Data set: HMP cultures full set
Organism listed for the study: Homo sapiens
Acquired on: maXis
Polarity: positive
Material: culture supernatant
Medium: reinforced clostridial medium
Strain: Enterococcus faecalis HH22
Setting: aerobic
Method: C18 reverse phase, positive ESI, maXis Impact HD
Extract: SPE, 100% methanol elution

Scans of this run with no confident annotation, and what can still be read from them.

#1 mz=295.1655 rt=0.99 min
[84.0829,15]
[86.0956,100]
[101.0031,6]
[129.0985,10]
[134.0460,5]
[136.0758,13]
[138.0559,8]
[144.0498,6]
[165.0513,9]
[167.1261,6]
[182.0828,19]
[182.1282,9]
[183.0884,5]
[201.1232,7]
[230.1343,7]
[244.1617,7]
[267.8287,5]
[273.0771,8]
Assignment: [M+H]+ of C15H22N2O4; a weak lead is Ile-Tyr, CCC(C)C(N)C(=O)NC(Cc1ccc(O)cc1)C(=O)O or something close to it. Class: Carboxylic acids and derivatives. (p = 0.58).
Peaks:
- 201.1232 C9H17N2O3+
- 182.0828 C12H10N2+•
- 136.0758 C8H10NO+
- 86.0956 C5H12N+
Chance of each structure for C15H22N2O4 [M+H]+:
- H-Leu-Tyr-OH, CC(C)CC(N)C(=O)NC(Cc1ccc(O)cc1)C(=O)O: 18%
- Ile-Tyr, CCC(C)C(N)C(=O)NC(Cc1ccc(O)cc1)C(=O)O: 16%
- something else: 66%

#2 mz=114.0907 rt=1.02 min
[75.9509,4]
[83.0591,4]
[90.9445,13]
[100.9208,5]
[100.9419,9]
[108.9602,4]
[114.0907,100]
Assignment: The ion is C6H12NO+. This scan alone may not settle the call.

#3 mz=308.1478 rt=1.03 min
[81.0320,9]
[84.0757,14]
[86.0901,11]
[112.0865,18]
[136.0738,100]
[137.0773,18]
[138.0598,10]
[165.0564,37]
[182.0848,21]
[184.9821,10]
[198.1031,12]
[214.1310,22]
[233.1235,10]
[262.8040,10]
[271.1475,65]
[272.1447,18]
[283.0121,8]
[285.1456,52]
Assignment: The ion is C16H22NO5+. This scan alone may not settle the call. Much of the strong signal is not assigned to this ion.

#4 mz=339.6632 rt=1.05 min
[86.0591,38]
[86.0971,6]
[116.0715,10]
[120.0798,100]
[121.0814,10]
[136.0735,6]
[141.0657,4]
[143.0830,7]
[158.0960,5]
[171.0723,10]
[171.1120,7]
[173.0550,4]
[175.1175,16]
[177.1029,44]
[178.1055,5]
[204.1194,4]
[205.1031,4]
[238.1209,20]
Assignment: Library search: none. Formula: undetermined. Fragments with one fitting formula: 116.0715 C5H10NO2+, 86.0971 C5H12N+, 86.0591 C4H8NO+.

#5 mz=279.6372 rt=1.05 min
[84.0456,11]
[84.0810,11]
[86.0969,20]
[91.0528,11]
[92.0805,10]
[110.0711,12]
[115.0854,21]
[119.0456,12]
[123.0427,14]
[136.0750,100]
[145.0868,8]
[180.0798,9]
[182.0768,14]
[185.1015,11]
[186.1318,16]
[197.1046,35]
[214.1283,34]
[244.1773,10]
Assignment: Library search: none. Formula: undetermined.

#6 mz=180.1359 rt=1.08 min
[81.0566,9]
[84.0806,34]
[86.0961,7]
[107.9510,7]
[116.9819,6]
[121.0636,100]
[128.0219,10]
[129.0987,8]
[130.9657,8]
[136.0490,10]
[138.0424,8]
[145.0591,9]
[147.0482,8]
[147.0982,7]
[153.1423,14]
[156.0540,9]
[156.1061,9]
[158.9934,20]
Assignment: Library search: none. Formula: undetermined. Fragments with one fitting formula: 86.0961 C5H12N+, 84.0806 C5H10N+.

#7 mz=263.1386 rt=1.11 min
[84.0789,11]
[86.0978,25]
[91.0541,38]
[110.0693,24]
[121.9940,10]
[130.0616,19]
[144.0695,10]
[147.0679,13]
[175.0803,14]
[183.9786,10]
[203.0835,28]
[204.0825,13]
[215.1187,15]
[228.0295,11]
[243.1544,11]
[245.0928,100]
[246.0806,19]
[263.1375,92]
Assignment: Ion formula probably C14H19N2O3+.

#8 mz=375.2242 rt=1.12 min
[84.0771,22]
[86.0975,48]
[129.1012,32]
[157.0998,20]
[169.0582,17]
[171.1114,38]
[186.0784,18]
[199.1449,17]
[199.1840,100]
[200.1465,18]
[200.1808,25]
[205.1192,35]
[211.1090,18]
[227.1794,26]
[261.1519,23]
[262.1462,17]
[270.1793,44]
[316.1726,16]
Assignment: Ion formula probably C16H31N4O6+. This scan alone may not settle the call.

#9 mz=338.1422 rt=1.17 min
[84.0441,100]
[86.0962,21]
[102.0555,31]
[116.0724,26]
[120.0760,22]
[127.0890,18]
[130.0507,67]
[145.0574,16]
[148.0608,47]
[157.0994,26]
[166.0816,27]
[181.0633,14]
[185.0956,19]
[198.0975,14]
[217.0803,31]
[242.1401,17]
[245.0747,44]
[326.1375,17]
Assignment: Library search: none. Formula: undetermined. Fragments with one fitting formula: 102.0555 C4H8NO2+, 86.0962 C5H12N+, 84.0441 C4H6NO+.

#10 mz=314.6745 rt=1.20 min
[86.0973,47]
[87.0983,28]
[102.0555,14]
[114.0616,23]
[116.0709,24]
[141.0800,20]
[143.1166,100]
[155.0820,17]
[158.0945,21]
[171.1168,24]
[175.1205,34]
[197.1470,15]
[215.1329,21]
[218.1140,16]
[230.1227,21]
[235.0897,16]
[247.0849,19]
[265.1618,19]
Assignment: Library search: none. Formula: undetermined. Fragments with one fitting formula: 102.0555 C4H8NO2+, 86.0973 C5H12N+.

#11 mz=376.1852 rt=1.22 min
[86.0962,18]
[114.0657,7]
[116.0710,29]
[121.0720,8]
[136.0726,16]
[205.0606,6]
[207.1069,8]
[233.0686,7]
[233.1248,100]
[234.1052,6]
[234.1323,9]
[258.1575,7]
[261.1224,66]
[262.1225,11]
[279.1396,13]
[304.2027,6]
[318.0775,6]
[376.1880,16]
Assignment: [M+H]+ of C19H25N3O5; a weak lead is Pro-Tyr-Pro, O=C(NC(Cc1ccc(O)cc1)C(=O)N1CCCC1C(=O)O)C1CCCN1 or something close to it. (p = 0.70).
Peaks:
- 376.1880 C19H26N3O5+ precursor
- 304.2027 C17H26N3O2+
- 262.1225 C18H16NO+
- 261.1224 C14H17N2O3+
- 258.1575 C15H20N3O+
- 234.1323 C10H20NO5+
- 205.0606 C10H9N2O3+
- 116.0710 C5H10NO2+
- 114.0657 C4H8N3O+
- 86.0962 C5H12N+
Chance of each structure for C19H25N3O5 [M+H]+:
- Pro-Tyr-Pro, O=C(NC(Cc1ccc(O)cc1)C(=O)N1CCCC1C(=O)O)C1CCCN1: 70%
- something else: 30%

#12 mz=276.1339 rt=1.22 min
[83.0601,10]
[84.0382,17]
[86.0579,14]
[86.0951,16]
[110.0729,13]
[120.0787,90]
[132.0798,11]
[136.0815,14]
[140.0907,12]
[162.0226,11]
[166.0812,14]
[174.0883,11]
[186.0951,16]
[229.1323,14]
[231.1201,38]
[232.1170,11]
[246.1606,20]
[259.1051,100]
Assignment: Ion C14H18N3O3+, likely [M+H]+ of C14H17N3O3; structure open. (p = 0.82).
Peaks:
- 259.1051 C14H15N2O3+
- 132.0798 C9H10N+
- 86.0951 C5H12N+
- 83.0601 C4H7N2+

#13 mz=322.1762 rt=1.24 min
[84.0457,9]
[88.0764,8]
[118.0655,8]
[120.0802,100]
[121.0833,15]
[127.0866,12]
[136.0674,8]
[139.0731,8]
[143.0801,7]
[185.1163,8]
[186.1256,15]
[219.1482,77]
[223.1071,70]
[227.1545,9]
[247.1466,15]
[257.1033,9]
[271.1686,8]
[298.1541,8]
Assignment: Likely Val-Phe-Gly, CC(C)C(N)C(=O)NC(Cc1ccccc1)C(=O)NCC(=O)O or a close isomer (C16H23N3O4, [M+H]+). (p = 0.76).
Peaks:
- 227.1545 C15H19N2+
- 223.1071 C11H15N2O3+
- 219.1482 C13H19N2O+
- 185.1163 C10H17O3+
- 143.0801 C6H11N2O2+
- 127.0866 C6H11N2O+
- 118.0655 C8H8N+
- 88.0764 C4H10NO+
Chance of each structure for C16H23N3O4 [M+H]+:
- Val-Phe-Gly, CC(C)C(N)C(=O)NC(Cc1ccccc1)C(=O)NCC(=O)O: 76%
- Phe-Val-Gly, CC(C)C(NC(=O)C(N)Cc1ccccc1)C(=O)NCC(=O)O: 4%
- something else: 20%

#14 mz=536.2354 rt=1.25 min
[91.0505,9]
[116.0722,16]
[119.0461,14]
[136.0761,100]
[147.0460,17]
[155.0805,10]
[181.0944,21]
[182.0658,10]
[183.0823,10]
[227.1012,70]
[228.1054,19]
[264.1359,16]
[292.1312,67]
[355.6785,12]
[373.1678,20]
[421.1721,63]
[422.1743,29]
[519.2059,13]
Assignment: Ion formula probably C24H34N5O9+. (p = 0.58).
Peaks:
- 519.2059 C24H31N4O9+
- 421.1721 C19H25N4O7+
- 373.1678 C15H25N4O7+
- 292.1312 C19H18NO2+
- 227.1012 C10H15N2O4+
- 155.0805 C7H11N2O2+
- 136.0761 C8H10NO+
- 91.0505 C2H7N2O2+
Chance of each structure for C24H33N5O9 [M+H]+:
- CC(NC(=O)C(CC(=O)O)NC(=O)C(N)Cc1ccc(O)cc1)C(=O)NC(C)C(=O)N1CCCC1C(=O)O: 6%
- NC(=O)CCC(NC(=O)C(N)Cc1ccc(O)cc1)C(=O)NC(CCC(=O)O)C(=O)N1CCCC1C(=O)O (in silico): 4%
- something else: 90%

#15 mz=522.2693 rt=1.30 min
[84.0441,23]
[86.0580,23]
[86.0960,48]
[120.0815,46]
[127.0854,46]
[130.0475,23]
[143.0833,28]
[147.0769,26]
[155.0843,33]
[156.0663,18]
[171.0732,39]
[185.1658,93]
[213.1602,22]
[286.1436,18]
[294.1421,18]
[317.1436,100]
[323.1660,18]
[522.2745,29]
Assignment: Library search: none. Formula: undetermined. Fragments with one fitting formula: 86.0960 C5H12N+, 84.0441 C4H6NO+.

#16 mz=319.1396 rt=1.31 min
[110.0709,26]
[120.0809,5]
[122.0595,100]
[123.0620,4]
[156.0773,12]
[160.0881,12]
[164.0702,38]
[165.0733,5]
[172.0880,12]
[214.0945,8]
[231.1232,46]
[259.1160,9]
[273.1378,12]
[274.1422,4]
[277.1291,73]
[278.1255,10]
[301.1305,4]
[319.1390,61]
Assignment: Ion C15H19N4O4+, likely [M+H]+ of C15H18N4O4; structure open. (p = 0.89).
Peaks:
- 319.1390 C15H19N4O4+ precursor
- 278.1255 C14H18N2O4+•
- 277.1291 C13H17N4O3+
- 231.1232 C12H15N4O+
- 172.0880 C12H12O+•
- 164.0702 C9H10NO2+
- 160.0881 C11H12O+•
- 122.0595 C7H8NO+
- 110.0709 C5H8N3+
Chance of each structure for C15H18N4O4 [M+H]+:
- CC(=O)c1cccn1CCC(=O)NC(Cc1cnc[nH]1)C(=O)O (in silico): 17%
- something else: 83%

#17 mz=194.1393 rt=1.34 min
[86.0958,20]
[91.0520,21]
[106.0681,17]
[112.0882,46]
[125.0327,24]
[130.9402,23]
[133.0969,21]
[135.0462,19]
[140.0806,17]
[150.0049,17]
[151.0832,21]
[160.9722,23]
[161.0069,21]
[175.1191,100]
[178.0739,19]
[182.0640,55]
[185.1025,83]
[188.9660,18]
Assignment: Ion formula probably C8H20NO4+. This scan alone may not settle the call. Much of the strong signal is not assigned to this ion.

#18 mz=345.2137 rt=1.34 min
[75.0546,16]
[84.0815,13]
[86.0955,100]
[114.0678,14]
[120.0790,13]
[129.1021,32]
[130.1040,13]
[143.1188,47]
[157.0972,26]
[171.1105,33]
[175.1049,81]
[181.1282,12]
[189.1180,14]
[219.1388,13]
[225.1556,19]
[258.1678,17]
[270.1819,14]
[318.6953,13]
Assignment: Ion formula probably C15H29N4O5+. This scan alone may not settle the call. (p = 0.82).
Peaks:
- 225.1556 C7H21N4O4+
- 181.1282 C5H17N4O3+
- 157.0972 C7H13N2O2+
- 129.1021 C6H13N2O+
- 86.0955 C5H12N+
- 84.0815 C5H10N+
- 75.0546 C2H7N2O+

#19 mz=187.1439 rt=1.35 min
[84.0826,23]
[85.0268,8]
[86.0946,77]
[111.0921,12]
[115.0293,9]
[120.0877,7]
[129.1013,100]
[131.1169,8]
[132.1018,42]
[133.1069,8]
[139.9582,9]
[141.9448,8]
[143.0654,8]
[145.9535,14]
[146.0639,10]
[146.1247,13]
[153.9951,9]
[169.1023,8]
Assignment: Ion C9H19N2O2+, likely [M+H]+ of C9H18N2O2; structure open. This scan alone may not settle the call. (p = 0.76).
Peaks:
- 132.1018 C6H14NO2+
- 131.1169 C6H15N2O+
- 129.1013 C6H13N2O+
- 111.0921 C6H11N2+

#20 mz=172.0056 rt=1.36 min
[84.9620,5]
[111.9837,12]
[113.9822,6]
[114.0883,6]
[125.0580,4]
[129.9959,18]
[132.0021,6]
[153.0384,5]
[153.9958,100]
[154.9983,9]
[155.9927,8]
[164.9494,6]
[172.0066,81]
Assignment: Ion C6H6NO3S+, likely [M+H]+ of C6H5NO3S; structure open. This scan alone may not settle the call. (p = 0.91).
Peaks:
- 172.0066 C6H6NO3S+ precursor
- 153.9958 C6H4NO2S+
- 129.9959 C4H4NO2S+
- 111.9837 C4H2NOS+
Chance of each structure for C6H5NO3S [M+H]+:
- 2-acetyl-1,3-thiazole-4-carboxylic acid, CC(=O)c1nc(C(=O)O)cs1: 33%
- something else: 67%

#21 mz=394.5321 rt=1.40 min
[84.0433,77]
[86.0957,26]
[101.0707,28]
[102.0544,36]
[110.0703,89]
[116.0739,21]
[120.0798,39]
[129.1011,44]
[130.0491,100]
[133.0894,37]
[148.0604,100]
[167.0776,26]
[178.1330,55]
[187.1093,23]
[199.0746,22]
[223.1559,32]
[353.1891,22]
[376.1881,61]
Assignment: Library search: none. Formula: undetermined. Fragments with one fitting formula: 130.0491 C5H8NO3+, 102.0544 C4H8NO2+, 101.0707 C4H9N2O+, 86.0957 C5H12N+.

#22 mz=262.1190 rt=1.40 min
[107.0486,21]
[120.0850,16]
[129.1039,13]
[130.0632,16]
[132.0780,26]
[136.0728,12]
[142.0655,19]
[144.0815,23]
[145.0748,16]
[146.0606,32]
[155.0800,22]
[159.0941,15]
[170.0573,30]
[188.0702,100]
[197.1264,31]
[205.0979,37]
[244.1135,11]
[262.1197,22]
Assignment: [M+H]+ of C13H15N3O3; a weak lead is Glycyl-tryptophan, NCC(=O)NC(Cc1c[nH]c2ccccc12)C(=O)O or something close to it. Class: Carboxylic acids and derivatives. (p = 0.62).
Peaks:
- 262.1197 C13H16N3O3+ precursor
- 205.0979 C11H13N2O2+
- 188.0702 C11H10NO2+
- 155.0800 C7H11N2O2+
- 146.0606 C9H8NO+
- 145.0748 C9H9N2+
- 144.0815 C10H10N+
- 142.0655 C10H8N+
- 107.0486 C7H7O+
Chance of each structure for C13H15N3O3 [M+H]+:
- Glycyl-tryptophan, NCC(=O)NC(Cc1c[nH]c2ccccc12)C(=O)O: 62%
- something else: 38%

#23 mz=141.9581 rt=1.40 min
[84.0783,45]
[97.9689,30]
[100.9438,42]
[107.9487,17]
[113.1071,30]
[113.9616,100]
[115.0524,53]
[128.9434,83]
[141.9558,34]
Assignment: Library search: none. Formula: undetermined. Mass differences fit CO2 to 97.9689.

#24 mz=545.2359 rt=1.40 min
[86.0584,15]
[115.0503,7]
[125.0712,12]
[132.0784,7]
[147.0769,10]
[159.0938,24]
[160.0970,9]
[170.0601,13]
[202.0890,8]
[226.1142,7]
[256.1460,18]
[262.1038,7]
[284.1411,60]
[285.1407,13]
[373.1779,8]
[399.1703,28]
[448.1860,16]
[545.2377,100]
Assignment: Ion formula probably C25H33N6O8+. (p = 0.58).
Peaks:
- 545.2377 C25H33N6O8+ precursor
- 399.1703 C23H21N5O2+•
- 373.1779 C23H23N3O2+•
- 285.1407 C8H21N4O7+
- 284.1411 C21H18N+
- 256.1460 C17H20O2+•
- 226.1142 C5H16N5O5+
- 170.0601 C11H8NO+
- 147.0769 C5H11N2O3+
- 125.0712 C6H9N2O+
- 115.0503 C4H7N2O2+
Chance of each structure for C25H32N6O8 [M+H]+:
- NC(=O)CCC(NC(=O)C(CC(=O)O)NC(=O)C(Cc1c[nH]c2ccccc12)NC(=O)C1CCCN1)C(=O)O (in silico): 5%
- CC(=O)NC(C)C(=O)NC(CCC(N)=O)C(=O)NC(CC(=O)O)C(=O)NC(C=O)Cc1c[nH]c2ccccc12: 4%
- NC(=O)CCC(NC(=O)C(Cc1c[nH]c2ccccc12)NC(=O)C1CCCN1C(=O)C(N)CC(=O)O)C(=O)O (in silico): 3%
- something else: 88%

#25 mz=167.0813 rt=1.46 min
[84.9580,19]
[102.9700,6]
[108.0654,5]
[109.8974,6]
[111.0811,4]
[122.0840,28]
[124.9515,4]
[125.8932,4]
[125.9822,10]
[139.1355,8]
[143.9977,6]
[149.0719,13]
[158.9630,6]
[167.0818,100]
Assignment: Ion formula probably C8H11N2O2+. Possibly formed in the source.
